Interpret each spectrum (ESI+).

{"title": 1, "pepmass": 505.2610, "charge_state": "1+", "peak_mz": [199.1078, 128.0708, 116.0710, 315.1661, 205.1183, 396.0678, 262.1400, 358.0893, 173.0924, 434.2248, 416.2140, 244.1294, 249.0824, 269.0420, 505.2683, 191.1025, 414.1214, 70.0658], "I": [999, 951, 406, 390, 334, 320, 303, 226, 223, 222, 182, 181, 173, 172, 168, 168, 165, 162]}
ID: Small ions: 173.0924 C7H13N2O3+, 128.0708 C6H10NO2+, 116.0710 C5H10NO2+, 70.0658 C4H8N+. Often a marker: 70.0658 (proline immonium); isomers are possible. No formula scored well. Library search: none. Observed at 0.9 min.

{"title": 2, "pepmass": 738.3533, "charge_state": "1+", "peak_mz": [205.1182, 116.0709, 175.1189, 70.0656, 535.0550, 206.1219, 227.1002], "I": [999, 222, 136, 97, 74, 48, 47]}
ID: Small ions: 116.0709 C5H10NO2+, 70.0656 C4H8N+. No formula scored well. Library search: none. Observed at 0.9 min.

{"title": 3, "pepmass": 445.1201, "charge_state": "1+", "peak_mz": [445.1209, 336.1072, 247.0596, 175.1190, 358.0887, 384.1042, 202.0645, 205.1182, 116.0708, 371.0964, 144.1019, 400.0992, 241.1159, 359.0288, 91.0578, 127.0324, 118.0864, 240.2319], "I": [999, 322, 178, 138, 133, 129, 102, 87, 83, 71, 63, 60, 60, 57, 49, 46, 44, 40], "annotation": ["C20H26KN2O5S+ precursor", "C20H18NO2S+", "", "", "C17H21KNO3S+ (C3H5NO2 lost)", "C19H23KNO3S+ (CH3NO2 lost)", "C10H13KNO+", "C8H17N2O4+", "C5H10NO2+", "C18H22KNO3S+•", "C7H14NO2+", "C19H23KNO4S+ (CH3NO lost)", "", "", "C4H11S+", "C5H7N2S+", "C5H12NO2+", ""]}
ID: Tentatively alacepril, CC(=O)SCC(C)C(=O)N1CCCC1C(=O)NC(Cc1ccccc1)C(=O)O or a related isomer (C20H26N2O5S, [M+K]+). A better scan would help confirm this. Estimated probability 0.50. Observed at 0.9 min.
Structure candidates for C20H26N2O5S [M+K]+, most likely first: alacepril, CC(=O)SCC(C)C(=O)N1CCCC1C(=O)NC(Cc1ccccc1)C(=O)O: 0.50 | none of these: 0.50

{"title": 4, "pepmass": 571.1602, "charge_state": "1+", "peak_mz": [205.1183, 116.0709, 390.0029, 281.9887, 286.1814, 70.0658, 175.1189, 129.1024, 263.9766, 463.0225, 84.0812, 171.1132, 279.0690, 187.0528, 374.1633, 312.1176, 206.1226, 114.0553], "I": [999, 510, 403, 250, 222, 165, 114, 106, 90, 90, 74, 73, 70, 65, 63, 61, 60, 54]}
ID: Small ions: 171.1132 C8H15N2O2+, 129.1024 C6H13N2O+, 116.0709 C5H10NO2+, 114.0553 C5H8NO2+, 84.0812 C5H10N+, 70.0658 C4H8N+. Often a marker: 70.0658 (proline immonium); isomers are possible. No formula scored well. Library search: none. Observed at 1.0 min.

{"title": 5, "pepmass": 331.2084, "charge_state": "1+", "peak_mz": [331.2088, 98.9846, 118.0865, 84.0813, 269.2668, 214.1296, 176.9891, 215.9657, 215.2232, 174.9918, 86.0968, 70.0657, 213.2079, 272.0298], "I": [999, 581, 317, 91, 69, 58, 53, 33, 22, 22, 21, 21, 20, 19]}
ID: Small ions: 118.0865 C5H12NO2+, 84.0813 C5H10N+. Often a marker: 84.0813 (lysine or pipecolate immonium); isomers are possible. No formula scored well. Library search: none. Observed at 1.0 min.

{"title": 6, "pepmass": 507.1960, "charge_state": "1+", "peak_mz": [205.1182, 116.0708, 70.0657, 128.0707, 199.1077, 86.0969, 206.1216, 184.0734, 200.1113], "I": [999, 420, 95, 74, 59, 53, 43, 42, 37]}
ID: Small ions: 128.0707 C6H10NO2+, 116.0708 C5H10NO2+, 86.0969 C5H12N+, 70.0657 C4H8N+. No formula scored well. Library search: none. Observed at 1.0 min.

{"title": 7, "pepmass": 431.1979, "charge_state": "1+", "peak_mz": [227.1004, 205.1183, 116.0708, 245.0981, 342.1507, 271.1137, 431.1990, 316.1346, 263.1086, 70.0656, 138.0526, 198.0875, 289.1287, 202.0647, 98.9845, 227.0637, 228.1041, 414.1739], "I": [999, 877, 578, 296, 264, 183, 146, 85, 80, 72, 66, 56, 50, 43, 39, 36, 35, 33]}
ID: Small ions: 116.0708 C5H10NO2+, 70.0656 C4H8N+. No formula scored well. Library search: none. Observed at 1.0 min.

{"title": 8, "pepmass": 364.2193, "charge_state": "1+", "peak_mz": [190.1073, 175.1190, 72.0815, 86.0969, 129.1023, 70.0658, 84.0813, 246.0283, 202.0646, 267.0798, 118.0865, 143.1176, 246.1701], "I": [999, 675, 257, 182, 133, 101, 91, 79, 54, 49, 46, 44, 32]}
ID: Small ions: 129.1023 C6H13N2O+, 86.0969 C5H12N+, 84.0813 C5H10N+, 72.0815 C4H10N+, 70.0658 C4H8N+. Often a marker: 86.0969 (leucine or isoleucine immonium); isomers are possible. No formula scored well. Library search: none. Observed at 0.9 min.

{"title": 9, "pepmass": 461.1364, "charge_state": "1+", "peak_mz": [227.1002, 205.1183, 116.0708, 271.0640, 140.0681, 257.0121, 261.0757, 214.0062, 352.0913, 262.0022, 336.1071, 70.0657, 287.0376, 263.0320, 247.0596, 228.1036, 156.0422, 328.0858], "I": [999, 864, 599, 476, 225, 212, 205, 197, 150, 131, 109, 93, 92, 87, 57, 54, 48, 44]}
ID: Small ions: 116.0708 C5H10NO2+, 70.0657 C4H8N+. No formula scored well. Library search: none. Observed at 0.8 min.

{"title": 10, "pepmass": 442.1320, "charge_state": "1+", "peak_mz": [197.0855, 127.0325, 59.0611, 175.1189, 202.0644, 156.0588, 139.0324, 59.0499, 168.0765, 241.0753, 71.0610, 166.0433, 140.0402, 198.0915, 340.0889, 70.0657, 141.0480, 244.0751], "I": [999, 441, 396, 386, 384, 193, 147, 130, 126, 113, 100, 100, 97, 66, 64, 52, 49, 46], "annotation": ["", "C5H7N2S+", "C2H7N2+", "C6H15N4O2+", "C7H12N3O2S+", "C6H10N3S+", "C6H7N2S+", "C3H7O+", "C7H10N3O2+", "", "C3H7N2+", "C7H8N3S+", "", "", "", "C4H8N+", "C6H9N2S+", ""]}
ID: Best ion formula, uncertain: C16H24N7O4S2+. Another ion of the same compound would help confirm this. Estimated probability 0.89. Observed at 1.0 min.

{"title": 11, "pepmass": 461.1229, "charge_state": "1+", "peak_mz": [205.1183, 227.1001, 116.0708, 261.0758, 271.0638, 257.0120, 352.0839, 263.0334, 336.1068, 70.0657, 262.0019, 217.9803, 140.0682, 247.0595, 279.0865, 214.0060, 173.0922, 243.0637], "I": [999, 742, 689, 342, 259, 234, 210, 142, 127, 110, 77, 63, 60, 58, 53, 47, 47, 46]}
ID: Small ions: 116.0708 C5H10NO2+, 70.0657 C4H8N+. No formula scored well. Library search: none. Observed at 0.9 min.

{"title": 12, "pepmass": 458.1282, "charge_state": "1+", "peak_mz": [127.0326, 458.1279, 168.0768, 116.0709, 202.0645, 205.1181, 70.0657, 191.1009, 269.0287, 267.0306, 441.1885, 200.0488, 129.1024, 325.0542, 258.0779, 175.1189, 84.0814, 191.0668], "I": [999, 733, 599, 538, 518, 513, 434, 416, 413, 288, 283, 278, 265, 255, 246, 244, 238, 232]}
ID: Small ions: 168.0768 C7H10N3O2+, 129.1024 C6H13N2O+, 116.0709 C5H10NO2+, 84.0814 C5H10N+, 70.0657 C4H8N+. Often a marker: 84.0814 (lysine or pipecolate immonium), 70.0657 (proline immonium); isomers are possible. No formula scored well. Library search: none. Observed at 1.0 min.

{"title": 13, "pepmass": 566.2922, "charge_state": "1+", "peak_mz": [129.1024, 120.0810, 276.1707, 175.1191, 84.0813, 261.1559, 205.1185, 116.0709, 70.0658, 267.0318, 227.1004, 244.1299, 202.0649, 86.0970, 288.1349, 363.1041, 243.0746, 376.0522], "I": [999, 378, 200, 197, 153, 149, 147, 119, 91, 72, 66, 51, 49, 47, 45, 40, 34, 31], "annotation": ["C6H13N2O+", "C8H10N+", "", "C6H15N4O2+", "C5H10N+", "C10H21N4O4+", "C8H17N2O4+", "C5H10NO2+", "C4H8N+", "", "", "C10H18N3O4+", "C15H8N+", "C5H12N+", "C15H18N3O3+", "", "", ""]}
ID: Best ion formula, uncertain: C25H40N7O8+. Estimated probability 0.51. Observed at 0.9 min.

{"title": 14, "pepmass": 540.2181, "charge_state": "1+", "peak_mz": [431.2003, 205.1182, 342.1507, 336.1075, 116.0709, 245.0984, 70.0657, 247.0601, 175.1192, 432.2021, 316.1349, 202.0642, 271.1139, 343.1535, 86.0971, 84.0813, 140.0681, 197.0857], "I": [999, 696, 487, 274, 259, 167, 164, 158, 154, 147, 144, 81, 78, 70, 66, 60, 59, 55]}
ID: Small ions: 116.0709 C5H10NO2+, 86.0971 C5H12N+, 84.0813 C5H10N+, 70.0657 C4H8N+. Often a marker: 70.0657 (proline immonium); isomers are possible. No formula scored well. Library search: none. Observed at 0.9 min.

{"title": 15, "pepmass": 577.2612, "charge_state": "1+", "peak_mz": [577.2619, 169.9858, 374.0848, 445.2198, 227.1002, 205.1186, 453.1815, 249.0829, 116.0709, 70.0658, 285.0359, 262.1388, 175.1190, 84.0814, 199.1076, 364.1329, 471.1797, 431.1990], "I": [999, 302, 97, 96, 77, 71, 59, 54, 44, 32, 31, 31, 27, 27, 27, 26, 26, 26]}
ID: Losses from the precursor: C5H8O4 to 445.2198. Small ions: 116.0709 C5H10NO2+, 84.0814 C5H10N+, 70.0658 C4H8N+. No formula scored well. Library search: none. Observed at 0.9 min.

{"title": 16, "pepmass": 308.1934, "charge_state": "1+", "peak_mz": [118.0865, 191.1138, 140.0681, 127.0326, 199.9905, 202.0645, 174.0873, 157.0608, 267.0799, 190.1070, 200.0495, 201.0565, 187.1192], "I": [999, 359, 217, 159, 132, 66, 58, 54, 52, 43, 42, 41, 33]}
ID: Small ions: 157.0608 C6H9N2O3+, 118.0865 C5H12NO2+. No formula scored well. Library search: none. Observed at 0.9 min.

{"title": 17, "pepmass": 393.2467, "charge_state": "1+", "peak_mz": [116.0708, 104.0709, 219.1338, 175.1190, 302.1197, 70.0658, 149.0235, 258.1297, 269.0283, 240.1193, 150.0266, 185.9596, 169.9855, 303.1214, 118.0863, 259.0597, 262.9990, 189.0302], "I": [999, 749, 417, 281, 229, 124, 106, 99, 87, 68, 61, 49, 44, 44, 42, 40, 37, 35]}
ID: Small ions: 149.0235 C8H5O3+, 116.0708 C5H10NO2+, 104.0709 C4H10NO2+, 70.0658 C4H8N+. No formula scored well. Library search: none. Observed at 0.9 min.

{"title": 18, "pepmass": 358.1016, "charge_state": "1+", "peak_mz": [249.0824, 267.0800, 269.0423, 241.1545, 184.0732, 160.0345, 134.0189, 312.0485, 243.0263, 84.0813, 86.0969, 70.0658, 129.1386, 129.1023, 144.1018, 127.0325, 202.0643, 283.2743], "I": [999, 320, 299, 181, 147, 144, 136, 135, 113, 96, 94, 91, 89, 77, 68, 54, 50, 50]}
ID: Small ions: 129.1386 C7H17N2+, 129.1023 C6H13N2O+, 86.0969 C5H12N+, 84.0813 C5H10N+, 70.0658 C4H8N+. No formula scored well. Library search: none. Observed at 0.9 min.

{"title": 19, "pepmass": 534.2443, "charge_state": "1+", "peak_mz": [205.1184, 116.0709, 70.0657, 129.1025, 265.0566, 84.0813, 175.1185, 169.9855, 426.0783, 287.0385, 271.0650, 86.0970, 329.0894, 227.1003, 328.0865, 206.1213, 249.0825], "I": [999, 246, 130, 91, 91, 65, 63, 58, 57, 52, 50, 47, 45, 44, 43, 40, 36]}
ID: Small ions: 129.1025 C6H13N2O+, 116.0709 C5H10NO2+, 84.0813 C5H10N+, 70.0657 C4H8N+. No formula scored well. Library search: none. Observed at 0.9 min.

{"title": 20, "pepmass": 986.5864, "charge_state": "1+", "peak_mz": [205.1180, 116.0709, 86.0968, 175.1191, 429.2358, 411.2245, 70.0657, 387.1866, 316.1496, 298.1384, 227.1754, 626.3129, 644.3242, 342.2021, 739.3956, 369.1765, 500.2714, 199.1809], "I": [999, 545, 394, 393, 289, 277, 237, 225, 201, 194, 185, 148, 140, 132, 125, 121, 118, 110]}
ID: Small ions: 116.0709 C5H10NO2+, 86.0968 C5H12N+, 70.0657 C4H8N+. Often a marker: 86.0968 (leucine or isoleucine immonium), 70.0657 (proline immonium); isomers are possible. No formula scored well. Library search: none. Observed at 1.0 min.

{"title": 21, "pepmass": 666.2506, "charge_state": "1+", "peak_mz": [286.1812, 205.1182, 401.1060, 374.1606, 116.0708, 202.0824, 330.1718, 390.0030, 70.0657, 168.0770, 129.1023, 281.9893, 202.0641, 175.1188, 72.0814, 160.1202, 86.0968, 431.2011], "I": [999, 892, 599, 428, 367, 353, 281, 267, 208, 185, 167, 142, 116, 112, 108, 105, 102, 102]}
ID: Small ions: 168.0770 C7H10N3O2+, 129.1023 C6H13N2O+, 116.0708 C5H10NO2+, 86.0968 C5H12N+, 72.0814 C4H10N+, 70.0657 C4H8N+. Often a marker: 70.0657 (proline immonium); isomers are possible. No formula scored well. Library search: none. Observed at 1.0 min.

{"title": 22, "pepmass": 362.0947, "charge_state": "1+", "peak_mz": [202.0644, 136.0618, 127.0326, 197.0856, 241.0751, 59.0612, 234.0365, 118.0865, 315.1333, 161.0381, 156.0588, 129.0660, 252.9804, 247.0905, 139.0323, 70.0658, 270.9906, 271.0255], "I": [999, 944, 779, 697, 435, 344, 270, 245, 240, 205, 190, 183, 179, 179, 158, 155, 144, 141], "annotation": ["C7H12N3O2S+", "", "C5H7N2S+", "", "", "C2H7N2+", "C7H12N3O2S2+", "C5H12NO2+", "", "C5H9N2O2S+", "C6H10N3S+", "C5H9N2O2+", "", "", "C6H7N2S+", "C4H8N+", "", ""]}
ID: Best ion formula, uncertain: C12H20N5O4S2+. Another ion of the same compound would help confirm this. Estimated probability 0.85. Observed at 1.0 min.

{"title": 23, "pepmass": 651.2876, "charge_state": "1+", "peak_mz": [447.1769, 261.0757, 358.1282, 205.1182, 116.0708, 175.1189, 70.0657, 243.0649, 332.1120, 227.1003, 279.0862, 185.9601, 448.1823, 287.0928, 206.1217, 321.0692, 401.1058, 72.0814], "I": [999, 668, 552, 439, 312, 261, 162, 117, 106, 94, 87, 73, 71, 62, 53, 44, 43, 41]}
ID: Small ions: 116.0708 C5H10NO2+, 70.0657 C4H8N+. Often a marker: 70.0657 (proline immonium); isomers are possible. No formula scored well. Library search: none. Observed at 0.9 min.

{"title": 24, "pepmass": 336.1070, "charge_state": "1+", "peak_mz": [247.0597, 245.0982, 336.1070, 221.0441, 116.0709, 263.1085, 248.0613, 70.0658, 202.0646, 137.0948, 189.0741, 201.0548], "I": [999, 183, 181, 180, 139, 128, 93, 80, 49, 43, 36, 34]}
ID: Small ions: 116.0709 C5H10NO2+, 70.0658 C4H8N+. No formula scored well. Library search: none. Observed at 1.0 min.

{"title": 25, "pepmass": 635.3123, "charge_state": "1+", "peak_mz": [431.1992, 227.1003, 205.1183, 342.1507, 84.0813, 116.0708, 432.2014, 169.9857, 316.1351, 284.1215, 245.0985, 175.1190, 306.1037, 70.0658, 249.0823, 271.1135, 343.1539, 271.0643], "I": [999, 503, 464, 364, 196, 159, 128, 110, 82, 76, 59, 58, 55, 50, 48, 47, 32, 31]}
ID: Small ions: 116.0708 C5H10NO2+, 84.0813 C5H10N+, 70.0658 C4H8N+. Often a marker: 84.0813 (lysine or pipecolate immonium); isomers are possible. No formula scored well. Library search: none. Observed at 0.9 min.

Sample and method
Species: Bathymodiolus childressi
Instrument: Q Exactive
Study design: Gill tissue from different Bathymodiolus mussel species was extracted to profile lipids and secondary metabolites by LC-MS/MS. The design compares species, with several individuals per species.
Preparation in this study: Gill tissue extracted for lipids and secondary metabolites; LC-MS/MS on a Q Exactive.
Sample metadata: material: gill tissue
Data set: Bathymodiolus comp
Tags: metabolomics
